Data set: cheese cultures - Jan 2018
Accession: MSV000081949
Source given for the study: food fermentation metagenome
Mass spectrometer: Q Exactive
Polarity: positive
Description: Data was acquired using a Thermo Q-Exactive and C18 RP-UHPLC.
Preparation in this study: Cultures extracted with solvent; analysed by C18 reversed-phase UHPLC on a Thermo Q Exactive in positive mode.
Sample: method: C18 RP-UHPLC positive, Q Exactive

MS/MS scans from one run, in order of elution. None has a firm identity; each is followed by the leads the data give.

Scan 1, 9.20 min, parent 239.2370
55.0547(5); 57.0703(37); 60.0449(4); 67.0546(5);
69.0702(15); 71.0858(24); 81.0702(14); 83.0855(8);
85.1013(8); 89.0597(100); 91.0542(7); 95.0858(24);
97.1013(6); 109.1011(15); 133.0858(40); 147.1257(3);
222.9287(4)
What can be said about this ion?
Best ion formula, uncertain: C16H31O+. This spectrum alone may not be enough to confirm it.

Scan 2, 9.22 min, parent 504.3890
55.0184(6) <C3H3O+>; 57.0704(16) <C4H9+>; 67.0546(6) <C5H7+>; 69.0702(8) <C5H9+>;
71.0494(31) <C4H7O+>; 71.0858(16) <C5H11+>; 81.0700(9) <C6H9+>; 85.1013(7) <C6H13+>;
89.0597(5); 91.0573(8); 95.0855(14) <C7H11+>; 97.0650(13) <C6H9O+>;
109.1011(9) <C8H13+>; 111.1167(5) <C8H15+>; 123.1170(5) <C9H15+>; 145.0858(11) <C7H13O3+>;
167.0553(6) <C5H11O6+>; 211.2059(10) <C14H27O+>; 241.1435(20) <C13H21O4+>; 285.2411(3);
327.2525(5) <C19H35O4+>; 355.2842(100) <C21H39O4+>; 356.2879(14); 383.3173(5) <C23H43O4+>;
418.9973(13)
Annotation?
Best ion formula, uncertain: C27H54NO7+.

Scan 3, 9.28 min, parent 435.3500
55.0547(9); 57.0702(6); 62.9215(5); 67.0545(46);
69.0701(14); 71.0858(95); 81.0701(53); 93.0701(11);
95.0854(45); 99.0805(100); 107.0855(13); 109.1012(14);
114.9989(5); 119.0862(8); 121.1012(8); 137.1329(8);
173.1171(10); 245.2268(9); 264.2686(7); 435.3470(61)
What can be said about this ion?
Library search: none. Candidate ion formulas, none certain: C24H51O4S+ 0.60. If right, neutral C24H50O4S, [M+H]+. If C24H51O4S+: assigned ions: 173.1171 C9H17O3+, 137.1329 C10H17+, 121.1012 C9H13+, 119.0862 C9H11+, 109.1012 C8H13+, 107.0855 C8H11+, 99.0805 C6H11O+, 95.0854 C7H11+, 93.0701 C7H9+, 81.0701 C6H9+, 71.0858 C5H11+, 69.0701 C5H9+, 67.0545 C5H7+, 57.0702 C4H9+, 55.0547 C4H7+.

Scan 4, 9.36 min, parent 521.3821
57.0703(11) <C4H9+>; 71.0859(2) <C5H11+>; 80.9482(4); 97.0655(2) <C6H9O+>;
109.1016(3) <C8H13+>; 177.0545(14) <C10H9O3+>; 183.0990(3) <C8H16NaO3+>; 209.1151(11) <C10H18NaO3+>;
339.2921(3); 521.3812(100) <C29H54NaO6+ (precursor)>
Which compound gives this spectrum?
Best ion formula, uncertain: C29H54NaO6+. This ion alone may not settle the call.

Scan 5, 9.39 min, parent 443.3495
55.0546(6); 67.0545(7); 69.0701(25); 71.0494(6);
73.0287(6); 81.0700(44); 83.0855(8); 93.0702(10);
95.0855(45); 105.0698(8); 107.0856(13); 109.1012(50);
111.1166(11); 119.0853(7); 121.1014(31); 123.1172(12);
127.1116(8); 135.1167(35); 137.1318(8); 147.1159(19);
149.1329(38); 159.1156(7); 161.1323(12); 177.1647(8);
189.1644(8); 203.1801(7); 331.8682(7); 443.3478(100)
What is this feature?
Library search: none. Candidate ion formulas, none certain: C24H47N2O5+ 0.15. Low-mass fragments fit 161.1323 C12H17+, 149.1329 C11H17+, 137.1318 C10H17+, 135.1167 C10H15+, 127.1116 C8H15O+, 123.1172 C9H15+, 121.1014 C9H13+, 119.0853 C9H11+, 111.1166 C8H15+, 109.1012 C8H13+, 107.0856 C8H11+, 105.0698 C8H9+, 95.0855 C7H11+, 93.0702 C7H9+, 83.0855 C6H11+, 81.0700 C6H9+, 73.0287 C3H5O2+, 71.0494 C4H7O+, 69.0701 C5H9+, 67.0545 C5H7+, 55.0546 C4H7+.

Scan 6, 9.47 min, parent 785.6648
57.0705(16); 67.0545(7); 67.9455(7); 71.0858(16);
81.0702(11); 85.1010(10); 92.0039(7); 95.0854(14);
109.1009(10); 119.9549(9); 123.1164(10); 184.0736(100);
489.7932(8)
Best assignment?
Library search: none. No formula scored well. Low-mass fragments fit 123.1164 C9H15+, 109.1009 C8H13+, 95.0854 C7H11+, 85.1010 C6H13+, 81.0702 C6H9+, 71.0858 C5H11+, 67.0545 C5H7+, 57.0705 C4H9+.

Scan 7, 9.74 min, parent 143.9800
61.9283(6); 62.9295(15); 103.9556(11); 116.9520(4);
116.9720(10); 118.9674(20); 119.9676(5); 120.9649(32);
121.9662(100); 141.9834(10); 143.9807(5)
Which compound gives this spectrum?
Likely inorganic or metal-containing ion.

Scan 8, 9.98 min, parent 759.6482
57.0704(100) <C4H9+>; 67.0546(25) <C5H7+>; 69.0700(8) <C5H9+>; 71.0858(88) <C5H11+>;
81.0702(61) <C6H9+>; 83.0858(46) <C6H11+>; 85.1014(71) <C6H13+>; 95.0855(65) <C7H11+>;
97.1012(10) <C7H13+>; 109.1011(41) <C8H13+>; 123.1166(26) <C9H15+>; 263.8895(7);
303.9643(6); 495.4371(7); 503.4099(8) <C32H55O4+>; 517.4241(9) <C33H57O4+>;
759.6489(77) <C48H87O6+ (precursor)>
Best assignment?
Best ion formula, uncertain: C48H87O6+.
